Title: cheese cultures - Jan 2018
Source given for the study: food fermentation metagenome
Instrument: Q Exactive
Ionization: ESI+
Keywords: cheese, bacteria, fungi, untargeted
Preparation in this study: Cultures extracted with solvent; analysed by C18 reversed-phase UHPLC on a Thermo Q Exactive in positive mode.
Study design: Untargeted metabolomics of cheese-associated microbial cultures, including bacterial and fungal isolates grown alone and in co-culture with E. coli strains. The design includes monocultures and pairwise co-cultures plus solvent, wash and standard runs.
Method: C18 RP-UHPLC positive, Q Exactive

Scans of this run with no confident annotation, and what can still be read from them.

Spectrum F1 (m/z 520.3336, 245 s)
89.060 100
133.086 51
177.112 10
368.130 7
[M+NH4]+ of C22H46O12, probably undecaethylene glycol, OCCOCCOCCOCCOCCOCCOCCOCCOCCOCCOCCO. Class: Organooxygen compounds. Estimated probability 0.89.
Ranked candidates for C22H46O12 [M+NH4]+: undecaethylene glycol, OCCOCCOCCOCCOCCOCCOCCOCCOCCOCCOCCO: 0.89 | other: 0.11
Peak formulas, by exact mass: m/z 89.060 C4H9O2+ from *CCOCCO | m/z 133.086 C6H13O3+ from *CCOCCOCCO | m/z 177.112 C8H17O4+ from *CCOCCOCCOCCO

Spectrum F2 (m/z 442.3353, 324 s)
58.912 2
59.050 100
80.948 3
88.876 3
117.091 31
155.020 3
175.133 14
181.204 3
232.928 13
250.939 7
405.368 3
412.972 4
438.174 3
[M+NH4]+ of C21H44O8; best candidate, uncertain: PPG (7), CC(O)COC(C)COC(C)COC(C)COC(C)COC(C)COC(C)CO. Class: Organooxygen compounds. A better scan would help confirm this. Estimated probability 0.69.
Ranked candidates for C21H44O8 [M+NH4]+: PPG (7), CC(O)COC(C)COC(C)COC(C)COC(C)COC(C)COC(C)CO: 0.69 | other: 0.31
Peak formulas, by exact mass: m/z 59.050 C3H7O+ | m/z 117.091 C6H13O2+ | m/z 175.133 C9H19O3+

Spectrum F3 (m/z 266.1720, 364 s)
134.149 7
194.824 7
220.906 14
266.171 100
Best ion formula, uncertain: C13H25NNaO3+. This ion alone may not settle the call.

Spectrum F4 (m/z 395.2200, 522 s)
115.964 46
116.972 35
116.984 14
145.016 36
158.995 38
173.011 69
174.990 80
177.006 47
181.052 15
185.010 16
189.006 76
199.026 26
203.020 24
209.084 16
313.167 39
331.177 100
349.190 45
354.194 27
Unassigned.
